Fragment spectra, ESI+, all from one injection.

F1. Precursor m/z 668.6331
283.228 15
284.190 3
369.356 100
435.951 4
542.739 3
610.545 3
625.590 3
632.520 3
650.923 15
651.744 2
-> Composition C45H82NO2+; not identified further. Some main peaks are unassigned, so the spectrum may be mixed. RT 1758 s.

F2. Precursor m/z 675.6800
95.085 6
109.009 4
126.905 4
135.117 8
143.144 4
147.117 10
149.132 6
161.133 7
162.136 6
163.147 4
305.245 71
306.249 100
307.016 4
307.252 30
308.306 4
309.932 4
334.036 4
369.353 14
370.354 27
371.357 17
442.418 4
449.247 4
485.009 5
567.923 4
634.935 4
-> Low-mass fragments fit 161.133 C12H17+, 149.132 C11H17+, 147.117 C11H15+, 135.117 C10H15+, 95.085 C7H11+. RT 1758 s.

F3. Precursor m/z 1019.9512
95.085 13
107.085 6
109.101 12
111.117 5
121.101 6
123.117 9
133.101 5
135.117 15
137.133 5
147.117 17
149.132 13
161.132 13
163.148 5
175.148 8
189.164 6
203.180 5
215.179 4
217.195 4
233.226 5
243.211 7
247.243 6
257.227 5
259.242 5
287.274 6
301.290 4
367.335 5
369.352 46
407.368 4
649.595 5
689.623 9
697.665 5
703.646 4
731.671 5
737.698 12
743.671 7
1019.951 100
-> C72H123O2+; most likely C72H122O2 as [M+H]+. No structure assigned. This scan alone may not settle the call. RT 1760 s.
Peaks: 95.085 = C7H11+; 107.085 = C8H11+; 109.101 = C8H13+; 111.117 = C8H15+; 121.101 = C9H13+; 123.117 = C9H15+; 133.101 = C10H13+; 135.117 = C10H15+; 137.133 = C10H17+; 147.117 = C11H15+; 149.132 = C11H17+; 161.132 = C12H17+; 163.148 = C12H19+; 175.148 = C13H19+; 189.164 = C14H21+; 203.180 = C15H23+; 215.179 = C16H23+; 217.195 = C16H25+; 233.226 = C17H29+; 243.211 = C18H27+; 247.243 = C18H31+; 257.227 = C19H29+; 259.242 = C19H31+; 287.274 = C21H35+; 301.290 = C22H37+; 367.335 = C27H43+; 369.352 = C27H45+; 407.368 = C30H47+; 689.623 = C48H81O2+; 697.665 = C51H85+; 731.671 = C51H87O2+; 737.698 = C54H89+; 743.671 = C52H87O2+; 1019.951 = precursor
Possible structures for C72H122O2 [M+H]+ (probability): CC(C)CCCC(C)C1CCC2C3CC=C4CC(CCCCCCCCC=CCCCCCCCC(=O)OC5CCC6(C)C(=CCC7C6CCC6(C)C(C(C)CCCC(C)C)CCC76)C5)CCC4(C)C3CCC12C, p=0.25; something else, p=0.75

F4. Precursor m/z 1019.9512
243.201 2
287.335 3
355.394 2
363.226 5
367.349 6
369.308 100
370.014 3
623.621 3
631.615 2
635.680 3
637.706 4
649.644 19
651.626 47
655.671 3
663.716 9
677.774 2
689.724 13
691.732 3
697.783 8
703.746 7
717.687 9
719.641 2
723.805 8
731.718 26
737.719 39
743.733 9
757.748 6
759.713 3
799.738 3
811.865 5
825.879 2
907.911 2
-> Tentative composition C72H123O2+. This scan alone may not settle the call. Some main peaks are unassigned, so the spectrum may be mixed. RT 1760 s.

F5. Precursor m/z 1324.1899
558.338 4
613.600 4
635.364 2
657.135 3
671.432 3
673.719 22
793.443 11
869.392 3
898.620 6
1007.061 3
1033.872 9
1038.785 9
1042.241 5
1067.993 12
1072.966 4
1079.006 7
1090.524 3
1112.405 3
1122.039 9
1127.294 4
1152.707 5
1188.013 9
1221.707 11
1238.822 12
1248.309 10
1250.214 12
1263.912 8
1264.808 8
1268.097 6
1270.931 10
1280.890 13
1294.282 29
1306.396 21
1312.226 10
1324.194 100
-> Composition C90H156NaO4+; not identified further. Another ion of the same compound would help confirm this. RT 1762 s.

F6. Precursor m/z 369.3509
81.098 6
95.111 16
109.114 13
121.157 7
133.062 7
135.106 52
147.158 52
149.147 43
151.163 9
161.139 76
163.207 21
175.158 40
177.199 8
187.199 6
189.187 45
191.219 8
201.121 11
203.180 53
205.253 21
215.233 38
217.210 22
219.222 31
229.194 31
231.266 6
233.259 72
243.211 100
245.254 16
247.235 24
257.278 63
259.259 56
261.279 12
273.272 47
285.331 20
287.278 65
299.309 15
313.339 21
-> Tentative composition C27H45+. Some main peaks are unassigned, so the spectrum may be mixed. RT 1766 s.

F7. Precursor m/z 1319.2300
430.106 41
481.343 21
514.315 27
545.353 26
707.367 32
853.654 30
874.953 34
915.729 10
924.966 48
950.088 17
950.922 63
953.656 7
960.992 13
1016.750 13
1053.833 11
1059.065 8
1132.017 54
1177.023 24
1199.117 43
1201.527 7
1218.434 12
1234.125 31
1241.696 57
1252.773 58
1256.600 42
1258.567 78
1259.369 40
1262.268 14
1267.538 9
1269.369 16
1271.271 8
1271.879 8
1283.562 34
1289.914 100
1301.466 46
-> Tentative composition C90H160NO4+. Another ion of the same compound would help confirm this. Some main peaks are unassigned, so the spectrum may be mixed. RT 1769 s.

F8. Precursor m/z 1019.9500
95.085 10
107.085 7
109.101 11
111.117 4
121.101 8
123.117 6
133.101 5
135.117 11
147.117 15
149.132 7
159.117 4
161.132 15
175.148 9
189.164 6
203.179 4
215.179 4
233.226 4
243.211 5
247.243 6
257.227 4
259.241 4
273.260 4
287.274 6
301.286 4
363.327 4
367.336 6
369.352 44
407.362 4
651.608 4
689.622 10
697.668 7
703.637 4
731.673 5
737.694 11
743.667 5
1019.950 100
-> C72H123O2+; most likely C72H122O2 as [M+H]+. No structure assigned. This scan alone may not settle the call. RT 1769 s.
Peaks: 95.085 = C7H11+; 107.085 = C8H11+; 109.101 = C8H13+; 111.117 = C8H15+; 121.101 = C9H13+; 123.117 = C9H15+; 133.101 = C10H13+; 135.117 = C10H15+; 147.117 = C11H15+; 149.132 = C11H17+; 159.117 = C12H15+; 161.132 = C12H17+; 175.148 = C13H19+; 189.164 = C14H21+; 203.179 = C15H23+; 215.179 = C16H23+; 233.226 = C17H29+; 243.211 = C18H27+; 247.243 = C18H31+; 257.227 = C19H29+; 259.241 = C19H31+; 287.274 = C21H35+; 363.327 = C24H43O2+; 367.336 = C27H43+; 369.352 = C27H45+; 651.608 = C45H79O2+; 689.622 = C48H81O2+; 703.637 = C49H83O2+; 731.673 = C51H87O2+; 737.694 = C54H89+; 743.667 = C52H87O2+; 1019.950 = precursor
Possible structures for C72H122O2 [M+H]+ (probability): CC(C)CCCC(C)C1CCC2C3CC=C4CC(CCCCCCCCC=CCCCCCCCC(=O)OC5CCC6(C)C(=CCC7C6CCC6(C)C(C(C)CCCC(C)C)CCC76)C5)CCC4(C)C3CCC12C, p=0.25; something else, p=0.75

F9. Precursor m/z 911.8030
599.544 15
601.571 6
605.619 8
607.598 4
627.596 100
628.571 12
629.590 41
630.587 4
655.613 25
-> Composition C57H108NaO6+; not identified further. This scan alone may not settle the call. RT 1771 s.

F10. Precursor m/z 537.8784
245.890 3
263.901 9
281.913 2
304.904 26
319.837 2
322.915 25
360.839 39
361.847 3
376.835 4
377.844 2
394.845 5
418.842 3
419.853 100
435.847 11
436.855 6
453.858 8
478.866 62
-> Likely inorganic or metal-containing ion. RT 1774 s.

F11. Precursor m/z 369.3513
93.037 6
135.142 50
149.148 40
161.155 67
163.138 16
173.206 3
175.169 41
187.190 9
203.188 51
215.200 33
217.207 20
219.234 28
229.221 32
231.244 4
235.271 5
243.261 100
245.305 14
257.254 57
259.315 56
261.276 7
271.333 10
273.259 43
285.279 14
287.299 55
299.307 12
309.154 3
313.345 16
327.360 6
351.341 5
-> Tentative composition C27H45+. This scan alone may not settle the call. Some main peaks are unassigned, so the spectrum may be mixed. RT 1776 s.

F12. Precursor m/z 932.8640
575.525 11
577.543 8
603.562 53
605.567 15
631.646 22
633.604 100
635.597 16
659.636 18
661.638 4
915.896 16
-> Tentative composition C59H114NO6+. This scan alone may not settle the call. RT 1776 s.
Peaks: 575.525 = C34H71O6+; 635.597 = C41H79O4+; 659.636 = C44H83O3+

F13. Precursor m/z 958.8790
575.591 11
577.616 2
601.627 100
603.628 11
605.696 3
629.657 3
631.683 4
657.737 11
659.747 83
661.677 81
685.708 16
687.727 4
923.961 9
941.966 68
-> C61H116NO6+; most likely C61H112O6 as [M+NH4]+. No structure assigned. RT 1776 s.

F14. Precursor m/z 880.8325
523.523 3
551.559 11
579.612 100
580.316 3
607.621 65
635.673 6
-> Tentative composition C55H110NO6+. RT 1777 s.

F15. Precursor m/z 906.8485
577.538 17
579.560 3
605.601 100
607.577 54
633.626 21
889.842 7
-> Composition C57H112NO6+; not identified further. This scan alone may not settle the call. RT 1778 s.

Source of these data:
Sample origin: Homo sapiens
MS platform: LTQ Velos ETD
Clinical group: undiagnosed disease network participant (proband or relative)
Method: LC-MS/MS lipidomics, positive mode
Material: blood plasma
Data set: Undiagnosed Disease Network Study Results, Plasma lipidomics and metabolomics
